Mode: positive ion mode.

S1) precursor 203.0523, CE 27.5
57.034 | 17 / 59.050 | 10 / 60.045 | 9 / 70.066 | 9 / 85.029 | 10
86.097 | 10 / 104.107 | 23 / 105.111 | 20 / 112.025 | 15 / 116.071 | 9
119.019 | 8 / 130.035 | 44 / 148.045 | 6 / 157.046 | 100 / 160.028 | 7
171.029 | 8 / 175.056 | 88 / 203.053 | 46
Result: Precursor loses CO to 175.056, CH2O2 to 157.046.

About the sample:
Study organism: Hemerocallis fulva
MS platform: Q Exactive
Project: Reference metabolome of Hemerocallis fulva, several tissues, redundant spectra removed
